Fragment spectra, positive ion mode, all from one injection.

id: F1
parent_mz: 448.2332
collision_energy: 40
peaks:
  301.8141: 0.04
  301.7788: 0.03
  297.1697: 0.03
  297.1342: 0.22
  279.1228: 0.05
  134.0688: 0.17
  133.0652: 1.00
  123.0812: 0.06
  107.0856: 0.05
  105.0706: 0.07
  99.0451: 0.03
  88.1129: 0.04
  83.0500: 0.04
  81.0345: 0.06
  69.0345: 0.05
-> Likely formula C24H30O7 ([M+NH4]+, ion C24H34NO7+). Class: Benzene and substituted derivatives. Estimated probability 0.88. tR 40 s.
Peak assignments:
- m/z 69.0345 C4H5O+
- m/z 81.0345 C5H5O+
- m/z 105.0706 C8H9+
- m/z 107.0856 C8H11+
- m/z 123.0812 C8H11O+
- m/z 133.0652 C9H9O+

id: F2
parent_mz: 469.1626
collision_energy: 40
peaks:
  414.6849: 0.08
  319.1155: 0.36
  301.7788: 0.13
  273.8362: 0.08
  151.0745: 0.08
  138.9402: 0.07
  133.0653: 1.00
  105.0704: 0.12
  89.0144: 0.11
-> Likely formula C24H30O7 ([M+K]+, ion C24H30KO7+). Another ion of the same compound would help confirm this. Estimated probability 0.84. The spectrum may be mixed. tR 40 s.
Peak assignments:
- m/z 105.0704 C8H9+
- m/z 133.0653 C9H9O+

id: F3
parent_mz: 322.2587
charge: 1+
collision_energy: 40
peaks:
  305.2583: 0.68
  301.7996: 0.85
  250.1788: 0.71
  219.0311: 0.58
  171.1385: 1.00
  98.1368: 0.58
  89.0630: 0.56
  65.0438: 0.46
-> Tentative composition C16H36NO5+. tR 40 s.

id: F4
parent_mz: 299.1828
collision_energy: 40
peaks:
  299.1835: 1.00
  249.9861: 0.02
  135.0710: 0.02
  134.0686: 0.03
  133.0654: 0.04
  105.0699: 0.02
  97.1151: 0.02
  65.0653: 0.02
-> Composition C14H28NaO5+; not identified further. Another ion of the same compound would help confirm this. tR 41 s.

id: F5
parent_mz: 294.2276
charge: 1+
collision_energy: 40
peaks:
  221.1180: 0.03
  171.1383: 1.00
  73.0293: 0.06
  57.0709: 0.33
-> Likely formula C14H28O5 ([M+NH4]+, ion C14H32NO5+). Some main peaks are unassigned, so the spectrum may be mixed. tR 41 s.

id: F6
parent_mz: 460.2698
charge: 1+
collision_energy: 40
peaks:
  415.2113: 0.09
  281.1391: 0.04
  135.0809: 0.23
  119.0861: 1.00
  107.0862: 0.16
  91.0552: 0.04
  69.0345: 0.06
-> Tentative composition C26H38NO6+. This scan alone may not settle the call. Estimated probability 0.70. tR 42 s.
Peak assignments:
- m/z 69.0345 C4H5O+
- m/z 91.0552 C7H7+
- m/z 107.0862 C8H11+
- m/z 119.0861 C9H11+
- m/z 135.0809 C9H11O+

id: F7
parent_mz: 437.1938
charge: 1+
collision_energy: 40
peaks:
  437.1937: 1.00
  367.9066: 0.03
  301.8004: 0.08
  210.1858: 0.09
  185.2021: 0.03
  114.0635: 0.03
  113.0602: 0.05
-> Tentative composition C24H30NaO6+. This scan alone may not settle the call. tR 42 s.

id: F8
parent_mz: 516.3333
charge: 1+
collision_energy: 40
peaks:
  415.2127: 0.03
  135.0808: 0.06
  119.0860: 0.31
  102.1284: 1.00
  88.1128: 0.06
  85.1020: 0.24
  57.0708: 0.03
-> Fragments with one fitting formula: 119.0860 C9H11+, 102.1284 C6H16N+, 88.1128 C5H14N+, 85.1020 C6H13+. Ranked ion formulas (unconfirmed): C25H51NNaO6S+ (73% of fragment height). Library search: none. tR 43 s.

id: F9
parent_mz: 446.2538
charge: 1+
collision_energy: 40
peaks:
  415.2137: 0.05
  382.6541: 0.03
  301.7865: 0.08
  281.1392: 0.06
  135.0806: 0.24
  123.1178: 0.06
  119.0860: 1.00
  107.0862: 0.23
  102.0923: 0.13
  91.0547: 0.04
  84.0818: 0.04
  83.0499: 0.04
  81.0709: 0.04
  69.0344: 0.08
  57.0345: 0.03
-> Likely formula C25H32O6 ([M+NH4]+, ion C25H36NO6+). Estimated probability 0.86. tR 43 s.
Possible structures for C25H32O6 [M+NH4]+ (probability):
- Cc1ccc(C2OC(C(O)CO)C3OC(c4ccc(C)c(C)c4)OC(C)C3O2)cc1C: 13%
- Cc1ccc(C2OC3COC(c4ccc(C(C)C)cc4)OC3C(C(O)CO)O2)cc1C: 9%
- Cc1ccc(C2OCC3OC(c4ccc(C(C)C)cc4)OC(C(O)CO)C3O2)cc1C: 5%
- not listed: 73%
Peak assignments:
- m/z 69.0344 C4H5O+
- m/z 81.0709 C6H9+
- m/z 91.0547 C7H7+
- m/z 107.0862 C8H11+
- m/z 119.0860 C9H11+
- m/z 123.1178 C9H15+
- m/z 135.0806 C9H11O+
- m/z 281.1392 C15H21O5+
- m/z 415.2137 C24H31O6+

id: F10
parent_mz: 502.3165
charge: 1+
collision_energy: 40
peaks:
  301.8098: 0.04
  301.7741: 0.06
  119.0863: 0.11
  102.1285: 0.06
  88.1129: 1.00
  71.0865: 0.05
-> Ranked ion formulas (unconfirmed): C29H44NO6+ (74% of fragment height). If C29H44NO6+: fragments: 119.0863 C9H11+, 71.0865 C5H11+. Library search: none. tR 43 s.

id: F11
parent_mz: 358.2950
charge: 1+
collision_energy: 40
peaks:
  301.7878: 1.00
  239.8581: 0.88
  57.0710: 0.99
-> Tentative composition C20H40NO4+. tR 43 s.

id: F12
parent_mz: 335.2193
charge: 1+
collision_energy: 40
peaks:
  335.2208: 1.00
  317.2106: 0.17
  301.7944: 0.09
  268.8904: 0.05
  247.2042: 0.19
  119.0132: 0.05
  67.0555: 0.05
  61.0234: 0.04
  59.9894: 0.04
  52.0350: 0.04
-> Tentative composition C18H32NaO4+. Estimated probability 0.72. tR 44 s.
Peak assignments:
- m/z 67.0555 C5H7+
- m/z 247.2042 C15H28NaO+
- m/z 317.2106 C18H30NaO3+
- m/z 335.2208 precursor

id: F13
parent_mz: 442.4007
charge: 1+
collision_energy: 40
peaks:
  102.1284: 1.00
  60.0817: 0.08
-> Ranked ion formulas (unconfirmed): C25H52N3O3+ (80% of fragment height). The first would be C25H51N3O3 as [M+H]+. If C25H52N3O3+: fragment formulas: 102.1284 C6H16N+, 60.0817 C3H10N+. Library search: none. tR 45 s.

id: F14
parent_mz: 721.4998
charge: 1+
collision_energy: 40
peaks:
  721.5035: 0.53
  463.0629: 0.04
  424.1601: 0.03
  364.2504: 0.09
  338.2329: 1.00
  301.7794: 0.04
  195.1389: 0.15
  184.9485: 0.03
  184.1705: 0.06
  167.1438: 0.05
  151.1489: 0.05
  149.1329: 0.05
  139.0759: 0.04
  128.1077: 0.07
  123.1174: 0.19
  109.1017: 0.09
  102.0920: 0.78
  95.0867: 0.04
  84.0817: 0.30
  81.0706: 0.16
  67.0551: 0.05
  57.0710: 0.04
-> Ranked ion formulas (unconfirmed): C40H69N2O9+ (86% of fragment height). If C40H69N2O9+: main product ions: 364.2504 C21H34NO4+, 195.1389 C12H19O2+, 184.1705 C11H22NO+, 167.1438 C11H19O+, 151.1489 C11H19+, 149.1329 C11H17+, 128.1077 C7H14NO+, 123.1174 C9H15+, 109.1017 C8H13+, 102.0920 C5H12NO+, 84.0817 C5H10N+, 81.0706 C6H9+, 67.0551 C5H7+. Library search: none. tR 45 s.

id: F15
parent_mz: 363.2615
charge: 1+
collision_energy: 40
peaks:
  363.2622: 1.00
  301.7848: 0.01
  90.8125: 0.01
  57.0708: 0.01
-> Composition C19H36N2NaO3+; not identified further. Another ion of the same compound would help confirm this. tR 45 s.

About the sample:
Organism: Homo sapiens; Rickettsia parkeri
Instrument: Thermo Q Exactive HF hybrid Orbitrap
Time: 4 days
Strain: A549
Treatment: Rickettsia parkeri infection
Material: A549 cells
Title: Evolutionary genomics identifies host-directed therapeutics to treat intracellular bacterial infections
